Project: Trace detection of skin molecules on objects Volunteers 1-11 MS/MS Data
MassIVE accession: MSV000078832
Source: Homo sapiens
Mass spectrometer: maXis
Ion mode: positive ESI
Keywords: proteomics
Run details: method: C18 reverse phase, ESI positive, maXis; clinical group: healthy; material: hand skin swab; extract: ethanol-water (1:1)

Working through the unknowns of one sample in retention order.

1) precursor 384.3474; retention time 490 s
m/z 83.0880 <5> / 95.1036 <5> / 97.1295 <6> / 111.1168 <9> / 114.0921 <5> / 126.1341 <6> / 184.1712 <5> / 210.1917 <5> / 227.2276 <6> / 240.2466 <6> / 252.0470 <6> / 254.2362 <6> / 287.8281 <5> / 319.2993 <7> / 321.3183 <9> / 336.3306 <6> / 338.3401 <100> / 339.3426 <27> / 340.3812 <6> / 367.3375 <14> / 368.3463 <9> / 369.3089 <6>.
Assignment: Likely formula C23H45NO3 ([M+H]+, ion C23H46NO3+). This scan alone may not settle the call. (p = 0.83).
Peak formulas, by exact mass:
  338.3401 = C22H44NO+ (CH2O2 lost)
  319.2993 = C22H39O+ (CH7NO2 lost)
  114.0921 = C6H12NO+
  111.1168 = C8H15+

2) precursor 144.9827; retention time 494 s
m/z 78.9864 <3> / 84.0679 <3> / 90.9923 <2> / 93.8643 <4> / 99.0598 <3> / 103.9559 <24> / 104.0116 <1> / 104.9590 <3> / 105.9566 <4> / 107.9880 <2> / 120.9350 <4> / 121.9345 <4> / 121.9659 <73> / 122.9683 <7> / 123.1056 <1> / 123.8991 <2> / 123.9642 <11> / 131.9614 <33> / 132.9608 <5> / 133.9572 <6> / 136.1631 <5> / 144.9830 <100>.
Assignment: Reads as inorganic or metal-containing ion. (p = 0.80)

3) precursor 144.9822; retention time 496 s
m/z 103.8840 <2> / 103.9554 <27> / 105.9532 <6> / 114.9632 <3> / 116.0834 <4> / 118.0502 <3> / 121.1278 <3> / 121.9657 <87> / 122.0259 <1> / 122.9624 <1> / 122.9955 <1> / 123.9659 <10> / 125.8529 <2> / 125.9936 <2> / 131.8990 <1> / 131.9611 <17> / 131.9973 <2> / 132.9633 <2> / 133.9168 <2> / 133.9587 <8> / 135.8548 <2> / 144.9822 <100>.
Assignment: Reads as inorganic or metal-containing ion. (p = 0.80)

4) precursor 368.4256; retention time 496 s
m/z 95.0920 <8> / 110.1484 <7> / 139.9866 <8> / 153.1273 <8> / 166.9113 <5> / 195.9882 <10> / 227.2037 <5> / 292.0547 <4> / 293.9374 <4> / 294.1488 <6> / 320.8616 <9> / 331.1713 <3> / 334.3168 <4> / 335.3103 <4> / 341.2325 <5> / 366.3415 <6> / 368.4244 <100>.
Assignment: Tentative composition C25H54N+. This scan alone may not settle the call.

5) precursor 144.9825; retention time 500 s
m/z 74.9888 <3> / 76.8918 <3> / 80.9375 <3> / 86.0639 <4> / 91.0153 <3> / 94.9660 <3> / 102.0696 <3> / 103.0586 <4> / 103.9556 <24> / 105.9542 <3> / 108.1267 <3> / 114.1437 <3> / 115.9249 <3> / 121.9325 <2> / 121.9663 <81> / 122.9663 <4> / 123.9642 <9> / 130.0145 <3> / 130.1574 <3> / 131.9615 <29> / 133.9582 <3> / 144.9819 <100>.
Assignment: Probably not a sample metabolite as such: iron adduct ion, FeC3H7NO2+. (p = 0.95)

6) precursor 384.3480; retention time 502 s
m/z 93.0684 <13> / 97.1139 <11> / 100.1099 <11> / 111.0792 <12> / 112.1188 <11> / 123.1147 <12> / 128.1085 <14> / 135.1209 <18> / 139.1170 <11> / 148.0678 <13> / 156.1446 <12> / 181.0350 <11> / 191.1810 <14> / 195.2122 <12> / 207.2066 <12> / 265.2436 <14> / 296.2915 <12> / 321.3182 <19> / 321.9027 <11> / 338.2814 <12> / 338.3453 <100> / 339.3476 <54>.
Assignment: Tentative composition C23H46NO3+. This scan alone may not settle the call.

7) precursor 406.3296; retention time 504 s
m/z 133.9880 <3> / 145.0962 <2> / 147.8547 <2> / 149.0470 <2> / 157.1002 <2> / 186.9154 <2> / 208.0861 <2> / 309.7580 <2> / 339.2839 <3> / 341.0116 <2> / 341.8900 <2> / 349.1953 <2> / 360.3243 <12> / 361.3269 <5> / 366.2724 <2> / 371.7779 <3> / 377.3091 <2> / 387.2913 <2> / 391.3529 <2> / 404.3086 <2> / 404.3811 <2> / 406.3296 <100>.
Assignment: Tentative composition C23H45NNaO3+. Another ion of the same compound would help confirm this.

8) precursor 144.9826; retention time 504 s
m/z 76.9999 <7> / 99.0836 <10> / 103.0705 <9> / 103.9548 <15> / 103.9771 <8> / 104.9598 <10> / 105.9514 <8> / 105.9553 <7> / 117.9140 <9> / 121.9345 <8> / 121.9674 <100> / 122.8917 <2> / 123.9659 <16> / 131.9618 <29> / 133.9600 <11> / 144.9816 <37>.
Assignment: Reads as inorganic or metal-containing ion. (p = 0.80)

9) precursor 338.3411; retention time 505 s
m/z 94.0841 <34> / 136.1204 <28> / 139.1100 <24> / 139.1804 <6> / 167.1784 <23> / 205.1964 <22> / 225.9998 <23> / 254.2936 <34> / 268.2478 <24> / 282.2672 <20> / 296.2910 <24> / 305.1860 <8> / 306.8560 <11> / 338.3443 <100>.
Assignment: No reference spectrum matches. No formula scored well. Losses from the precursor: C3H6 to 296.2910. Fragments with one fitting formula: 167.1784 C12H23+.

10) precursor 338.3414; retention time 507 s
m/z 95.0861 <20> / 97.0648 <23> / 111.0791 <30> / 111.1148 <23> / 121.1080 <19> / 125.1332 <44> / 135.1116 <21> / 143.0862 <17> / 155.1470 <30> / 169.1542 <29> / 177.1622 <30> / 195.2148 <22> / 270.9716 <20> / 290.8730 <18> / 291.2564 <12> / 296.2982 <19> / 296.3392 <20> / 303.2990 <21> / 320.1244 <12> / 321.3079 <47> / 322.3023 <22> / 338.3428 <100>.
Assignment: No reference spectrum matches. No formula scored well. Fragments with one fitting formula: 135.1116 C5H15N2O2+, 125.1332 C9H17+, 95.0861 C7H11+.

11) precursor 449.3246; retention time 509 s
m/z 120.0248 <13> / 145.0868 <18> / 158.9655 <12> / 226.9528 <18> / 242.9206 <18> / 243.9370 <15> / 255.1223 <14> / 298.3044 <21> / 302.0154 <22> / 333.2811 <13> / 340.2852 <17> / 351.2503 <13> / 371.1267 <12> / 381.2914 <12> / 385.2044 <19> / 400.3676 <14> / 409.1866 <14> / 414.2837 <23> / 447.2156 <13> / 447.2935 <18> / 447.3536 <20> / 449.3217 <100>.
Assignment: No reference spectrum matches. No formula scored well. Losses from the precursor: H2O + NH3 to 414.2837. Fragments with one fitting formula: 145.0868 C7H13O3+.

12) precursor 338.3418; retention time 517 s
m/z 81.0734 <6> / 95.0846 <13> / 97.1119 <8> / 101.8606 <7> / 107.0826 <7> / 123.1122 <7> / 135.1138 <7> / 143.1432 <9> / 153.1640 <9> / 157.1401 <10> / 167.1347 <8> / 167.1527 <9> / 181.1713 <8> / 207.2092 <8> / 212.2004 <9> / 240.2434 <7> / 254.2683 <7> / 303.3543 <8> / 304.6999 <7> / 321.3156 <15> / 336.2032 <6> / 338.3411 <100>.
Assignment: The ion is C22H44NO+. This scan alone may not settle the call.

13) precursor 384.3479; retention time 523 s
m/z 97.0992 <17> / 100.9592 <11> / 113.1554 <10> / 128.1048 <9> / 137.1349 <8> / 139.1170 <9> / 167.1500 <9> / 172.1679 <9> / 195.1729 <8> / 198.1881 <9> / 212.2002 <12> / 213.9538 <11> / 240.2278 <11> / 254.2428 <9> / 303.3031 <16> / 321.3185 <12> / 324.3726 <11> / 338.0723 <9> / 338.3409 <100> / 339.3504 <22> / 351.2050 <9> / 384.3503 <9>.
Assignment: The ion is C23H46NO3+. This scan alone may not settle the call. (p = 0.93).
Peak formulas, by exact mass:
  384.3503 = C23H46NO3+ (precursor)
  338.3409 = C22H44NO+ (CH2O2 lost)
  303.3031 = C22H39+ (CH7NO3 lost)
  212.2002 = C13H26NO+
  195.1729 = C13H23O+

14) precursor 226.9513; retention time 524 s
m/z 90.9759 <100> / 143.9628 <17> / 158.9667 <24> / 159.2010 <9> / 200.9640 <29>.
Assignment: Probably not a sample metabolite as such: salt cluster ion, C3HO4F3Na3+. This scan alone may not settle the call. (p = 0.87)

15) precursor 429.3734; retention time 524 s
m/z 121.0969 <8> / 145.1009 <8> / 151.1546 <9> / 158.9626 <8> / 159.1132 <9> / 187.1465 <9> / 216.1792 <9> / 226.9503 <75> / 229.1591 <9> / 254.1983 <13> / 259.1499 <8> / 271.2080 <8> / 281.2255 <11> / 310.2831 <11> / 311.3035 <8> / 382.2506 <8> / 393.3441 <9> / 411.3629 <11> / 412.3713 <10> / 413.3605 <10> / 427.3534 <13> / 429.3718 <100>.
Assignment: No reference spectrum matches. No formula scored well. Fragments with one fitting formula: 145.1009 C11H13+, 121.0969 C4H13N2O2+.

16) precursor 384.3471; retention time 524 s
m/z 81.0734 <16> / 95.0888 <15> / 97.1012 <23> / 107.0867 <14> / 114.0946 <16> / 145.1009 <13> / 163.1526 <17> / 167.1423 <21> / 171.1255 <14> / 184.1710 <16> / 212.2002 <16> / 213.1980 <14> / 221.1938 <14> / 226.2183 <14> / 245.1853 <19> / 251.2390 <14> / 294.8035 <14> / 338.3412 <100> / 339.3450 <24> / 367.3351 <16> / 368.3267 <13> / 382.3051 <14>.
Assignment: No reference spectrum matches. No formula scored well. Fragments with one fitting formula: 145.1009 C11H13+, 97.1012 C7H13+.

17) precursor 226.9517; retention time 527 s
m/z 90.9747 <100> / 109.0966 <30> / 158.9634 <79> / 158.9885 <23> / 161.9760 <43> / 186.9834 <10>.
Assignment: Probably not a sample metabolite as such: salt cluster ion, C3HO4F3Na3+. This scan alone may not settle the call. (p = 0.88)

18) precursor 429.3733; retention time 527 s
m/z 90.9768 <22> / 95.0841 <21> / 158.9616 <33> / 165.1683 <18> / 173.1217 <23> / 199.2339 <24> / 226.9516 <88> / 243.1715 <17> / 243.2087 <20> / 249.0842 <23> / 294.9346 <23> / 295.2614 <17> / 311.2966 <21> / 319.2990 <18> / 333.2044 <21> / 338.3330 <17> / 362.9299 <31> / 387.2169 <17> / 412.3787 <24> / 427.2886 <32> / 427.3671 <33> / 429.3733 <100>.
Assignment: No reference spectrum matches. No formula scored well.

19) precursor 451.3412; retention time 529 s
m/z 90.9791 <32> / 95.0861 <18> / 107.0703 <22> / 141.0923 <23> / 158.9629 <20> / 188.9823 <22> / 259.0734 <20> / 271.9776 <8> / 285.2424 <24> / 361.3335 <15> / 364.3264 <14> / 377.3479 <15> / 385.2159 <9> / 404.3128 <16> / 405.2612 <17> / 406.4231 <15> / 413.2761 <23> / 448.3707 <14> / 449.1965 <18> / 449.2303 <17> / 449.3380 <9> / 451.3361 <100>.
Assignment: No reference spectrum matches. No formula scored well. Fragments with one fitting formula: 107.0703 C4H11O3+, 95.0861 C7H11+.

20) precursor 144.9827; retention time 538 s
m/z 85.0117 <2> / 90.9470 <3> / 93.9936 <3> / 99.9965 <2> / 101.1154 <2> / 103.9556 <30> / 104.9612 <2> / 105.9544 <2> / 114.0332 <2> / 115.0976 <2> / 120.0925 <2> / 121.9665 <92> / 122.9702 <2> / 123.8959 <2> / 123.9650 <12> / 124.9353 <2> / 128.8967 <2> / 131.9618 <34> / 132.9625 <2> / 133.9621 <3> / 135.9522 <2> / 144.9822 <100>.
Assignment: Reads as inorganic or metal-containing ion. (p = 0.80)

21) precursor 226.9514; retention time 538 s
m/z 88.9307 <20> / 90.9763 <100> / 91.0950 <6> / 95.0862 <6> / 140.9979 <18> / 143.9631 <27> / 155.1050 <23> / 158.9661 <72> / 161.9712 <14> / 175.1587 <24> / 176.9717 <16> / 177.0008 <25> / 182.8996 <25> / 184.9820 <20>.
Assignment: Probably not a sample metabolite as such: salt cluster ion, C3HO4F3Na3+. This scan alone may not settle the call. (p = 0.95)

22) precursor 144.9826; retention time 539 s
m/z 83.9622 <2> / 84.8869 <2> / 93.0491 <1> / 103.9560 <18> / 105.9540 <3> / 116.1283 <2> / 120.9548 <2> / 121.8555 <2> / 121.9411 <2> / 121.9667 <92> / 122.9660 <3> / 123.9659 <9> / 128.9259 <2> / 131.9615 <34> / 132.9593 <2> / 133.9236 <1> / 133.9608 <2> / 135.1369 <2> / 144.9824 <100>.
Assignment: Reads as inorganic or metal-containing ion. (p = 0.80)
